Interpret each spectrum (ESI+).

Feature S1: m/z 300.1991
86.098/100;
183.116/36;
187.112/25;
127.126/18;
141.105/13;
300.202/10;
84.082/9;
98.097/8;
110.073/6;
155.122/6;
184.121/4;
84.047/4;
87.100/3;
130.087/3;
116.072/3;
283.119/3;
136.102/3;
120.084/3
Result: Small ions: 98.097 C6H12N+, 86.098 C5H12N+, 84.082 C5H10N+. Candidate ion formulas, none certain: C19H26NO2+, score 0.26. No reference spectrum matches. Observed at 2.1 min.

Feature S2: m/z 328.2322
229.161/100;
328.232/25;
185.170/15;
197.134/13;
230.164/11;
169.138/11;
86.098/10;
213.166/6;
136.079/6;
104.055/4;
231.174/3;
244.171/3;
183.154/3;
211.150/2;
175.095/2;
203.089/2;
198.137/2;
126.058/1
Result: Small ions: 86.098 C5H12N+. Candidate ion formulas, none certain: C18H34NO2S+, score 0.13. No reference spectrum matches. Observed at 2.1 min.

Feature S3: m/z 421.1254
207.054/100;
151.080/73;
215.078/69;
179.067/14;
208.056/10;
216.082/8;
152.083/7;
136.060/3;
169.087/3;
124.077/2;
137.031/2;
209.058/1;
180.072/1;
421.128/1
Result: Candidate ion formulas, none certain: C20H25N2O4S2+, score 0.15. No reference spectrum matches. Observed at 2.9 min.

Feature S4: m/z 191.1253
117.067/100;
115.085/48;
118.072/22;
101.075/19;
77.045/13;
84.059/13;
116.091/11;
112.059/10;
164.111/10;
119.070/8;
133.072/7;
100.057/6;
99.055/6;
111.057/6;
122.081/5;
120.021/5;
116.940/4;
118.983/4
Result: Small ions: 115.085 C5H11N2O+. No confident formula. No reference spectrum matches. Observed at 3.0 min.

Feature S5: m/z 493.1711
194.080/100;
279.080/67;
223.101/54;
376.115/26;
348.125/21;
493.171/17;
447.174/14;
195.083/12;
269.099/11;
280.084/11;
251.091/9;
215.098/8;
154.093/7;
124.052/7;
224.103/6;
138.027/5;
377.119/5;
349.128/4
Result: Candidate ion formulas, none certain: C25H25N4O7+, score 0.12. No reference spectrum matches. Observed at 3.0 min.

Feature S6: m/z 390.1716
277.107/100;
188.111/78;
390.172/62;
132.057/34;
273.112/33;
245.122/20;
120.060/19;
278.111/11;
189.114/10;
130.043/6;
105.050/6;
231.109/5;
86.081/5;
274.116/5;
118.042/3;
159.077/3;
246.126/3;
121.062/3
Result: Candidate ion formulas, none certain: C16H28N3O6S+, score 0.09. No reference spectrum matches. Observed at 3.1 min.

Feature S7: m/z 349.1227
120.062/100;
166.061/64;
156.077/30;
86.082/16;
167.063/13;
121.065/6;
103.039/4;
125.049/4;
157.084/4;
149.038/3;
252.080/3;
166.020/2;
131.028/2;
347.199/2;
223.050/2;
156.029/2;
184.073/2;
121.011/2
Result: Candidate ion formulas, none certain: C17H21N2O4S+, score 0.46. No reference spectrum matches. Observed at 3.1 min.

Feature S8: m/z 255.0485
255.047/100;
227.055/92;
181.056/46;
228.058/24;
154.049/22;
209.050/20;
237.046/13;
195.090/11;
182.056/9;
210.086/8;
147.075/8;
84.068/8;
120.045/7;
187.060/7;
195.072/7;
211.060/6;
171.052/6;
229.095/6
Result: Neutral losses: CO to 227.055. Small ions: 147.075 C5H11N2O3+. No confident formula. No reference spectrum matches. Observed at 3.2 min.

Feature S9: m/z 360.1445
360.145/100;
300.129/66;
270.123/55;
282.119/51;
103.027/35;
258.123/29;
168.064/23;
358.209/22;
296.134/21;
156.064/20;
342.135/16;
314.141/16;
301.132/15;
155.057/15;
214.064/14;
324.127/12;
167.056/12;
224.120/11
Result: Neutral losses: H2O to 342.135. No confident formula. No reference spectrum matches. Observed at 3.2 min.

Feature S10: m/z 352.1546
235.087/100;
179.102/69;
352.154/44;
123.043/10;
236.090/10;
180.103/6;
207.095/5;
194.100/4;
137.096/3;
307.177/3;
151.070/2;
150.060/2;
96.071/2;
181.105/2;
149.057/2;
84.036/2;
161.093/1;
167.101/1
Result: Candidate ion formulas, none certain: C13H26N3O6S+, score 0.12. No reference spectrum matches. Observed at 3.2 min.

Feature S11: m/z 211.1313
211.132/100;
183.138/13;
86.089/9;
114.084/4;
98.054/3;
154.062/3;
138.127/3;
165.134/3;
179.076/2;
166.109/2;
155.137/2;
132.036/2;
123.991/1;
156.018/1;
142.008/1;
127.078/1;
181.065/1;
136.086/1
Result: Neutral losses: CH3NO to 166.109. No confident formula. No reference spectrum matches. Observed at 3.2 min.

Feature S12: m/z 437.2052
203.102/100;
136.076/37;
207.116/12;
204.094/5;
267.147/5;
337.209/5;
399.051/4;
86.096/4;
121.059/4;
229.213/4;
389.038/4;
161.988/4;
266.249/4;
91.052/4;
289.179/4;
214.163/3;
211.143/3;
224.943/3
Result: C20H29N4O7+; most likely C20H28N4O7 as [M+H]+. No structure assigned. This scan alone may not settle the call. Observed at 5.2 min.
Possible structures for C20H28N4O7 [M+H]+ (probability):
CC(N)C(=O)NC(Cc1ccc(O)cc1)C(=O)N1CCCC1C(=O)NC(CO)C(=O)O (in silico) (0.17)
other (0.83)

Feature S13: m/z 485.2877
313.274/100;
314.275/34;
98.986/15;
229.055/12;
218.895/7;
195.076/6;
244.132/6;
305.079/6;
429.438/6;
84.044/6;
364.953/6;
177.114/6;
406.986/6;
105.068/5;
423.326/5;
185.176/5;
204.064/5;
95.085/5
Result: Likely the lipid LPG 16:0 (C22H45O9P, [M+H]+). Observed at 5.4 min.

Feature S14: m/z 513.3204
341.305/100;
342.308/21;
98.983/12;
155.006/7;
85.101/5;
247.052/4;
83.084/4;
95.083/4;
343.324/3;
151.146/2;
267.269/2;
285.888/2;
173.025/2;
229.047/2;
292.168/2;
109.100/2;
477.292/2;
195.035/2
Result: Likely the lipid LPG 18:0 (C24H49O9P, [M+H]+). Observed at 6.5 min.

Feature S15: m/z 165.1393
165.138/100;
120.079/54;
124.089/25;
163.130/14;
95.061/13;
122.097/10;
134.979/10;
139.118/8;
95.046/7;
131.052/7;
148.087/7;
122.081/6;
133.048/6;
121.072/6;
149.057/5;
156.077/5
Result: Small ions: 122.097 C8H12N+, 95.061 C5H7N2+. No confident formula. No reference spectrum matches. Observed at 8.5 min.

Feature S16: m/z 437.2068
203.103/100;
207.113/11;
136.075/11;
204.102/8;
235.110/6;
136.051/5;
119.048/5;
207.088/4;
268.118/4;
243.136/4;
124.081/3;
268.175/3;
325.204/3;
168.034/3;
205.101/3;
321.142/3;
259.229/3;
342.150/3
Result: C20H29N4O7+; most likely C20H28N4O7 as [M+H]+. No structure assigned. This scan alone may not settle the call. Observed at 9.3 min.
Possible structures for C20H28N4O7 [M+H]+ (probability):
CC(N)C(=O)NC(Cc1ccc(O)cc1)C(=O)N1CCCC1C(=O)NC(CO)C(=O)O (in silico) (0.17)
other (0.83)

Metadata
Organism: Staphylococcus haemolyticus
Acquired on: maXis 4G
Medium: tryptic soy broth
Material: culture supernatant
Extract: solid-phase extraction, methanol eluate
Dataset: AMG Bloom Attack
